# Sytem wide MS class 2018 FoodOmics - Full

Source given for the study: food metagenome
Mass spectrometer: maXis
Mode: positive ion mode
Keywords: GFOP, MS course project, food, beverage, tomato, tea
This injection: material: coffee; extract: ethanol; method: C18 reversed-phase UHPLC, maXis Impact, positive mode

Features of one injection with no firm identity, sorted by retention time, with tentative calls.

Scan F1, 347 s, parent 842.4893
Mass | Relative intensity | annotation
199.1790 | 8 | 
313.1773 | 15 | C16H21N6O+
394.2350 | 36 | 
412.2455 | 70 | 
413.2496 | 23 | 
483.2814 | 100 | 
484.2827 | 23 | 
485.2882 | 9 | 
596.3640 | 31 | 
597.3665 | 9 | 
What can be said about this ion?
Best ion formula, uncertain: C39H68N7O13+. Confidence 0.67.

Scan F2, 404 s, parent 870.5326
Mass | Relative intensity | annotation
86.0965 | 20 | C5H12N+
297.2157 | 11 | 
320.1605 | 94 | 
321.1610 | 17 | 
325.2126 | 100 | 
326.2171 | 13 | 
433.2430 | 13 | 
438.2968 | 74 | 
439.3011 | 30 | 
551.3795 | 21 | 
Identity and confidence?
Best ion formula, uncertain: C45H72N7O10+. Confidence 0.64.

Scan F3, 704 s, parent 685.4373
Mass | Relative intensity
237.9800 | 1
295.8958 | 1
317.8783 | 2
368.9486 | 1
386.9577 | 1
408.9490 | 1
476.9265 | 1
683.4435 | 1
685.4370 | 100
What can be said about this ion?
Ion formula C42H63NaO4P+; adduct and structure open. This ion alone may not settle the call.

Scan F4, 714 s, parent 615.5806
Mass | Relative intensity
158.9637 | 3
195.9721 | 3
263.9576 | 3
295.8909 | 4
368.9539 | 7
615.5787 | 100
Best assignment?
Reads as inorganic or metal-containing ion. Confidence 0.80.

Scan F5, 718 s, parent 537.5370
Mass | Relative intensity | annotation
281.2969 | 14 | 
282.2797 | 100 | C18H36NO+
283.2836 | 24 | 
284.2814 | 3 | 
299.3073 | 18 | 
300.3089 | 3 | 
537.5316 | 3 | C34H69N2O2+ precursor
What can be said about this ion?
Tentatively N-[2-(hexadecanoylamino)ethyl]hexadecanamide, CCCCCCCCCCCCCCCC(=O)NCCNC(=O)CCCCCCCCCCCCCCC or a related isomer (C34H68N2O2, [M+H]+). Likely class: Fatty Acyls. A better scan would help confirm this. Confidence 0.65.
Chance of each structure for C34H68N2O2 [M+H]+: N-[2-(hexadecanoylamino)ethyl]hexadecanamide, CCCCCCCCCCCCCCCC(=O)NCCNC(=O)CCCCCCCCCCCCCCC (65%); other (35%)

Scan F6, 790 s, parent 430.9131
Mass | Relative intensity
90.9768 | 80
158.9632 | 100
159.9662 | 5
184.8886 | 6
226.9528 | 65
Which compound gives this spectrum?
Probably not a sample metabolite as such: salt cluster ion, C6H6O12Na7+. Confidence 0.84.

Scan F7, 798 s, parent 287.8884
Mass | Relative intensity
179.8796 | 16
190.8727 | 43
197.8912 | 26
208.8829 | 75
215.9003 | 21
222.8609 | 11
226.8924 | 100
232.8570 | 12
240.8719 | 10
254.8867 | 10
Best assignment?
Reads as inorganic or metal-containing ion. Confidence 0.80.
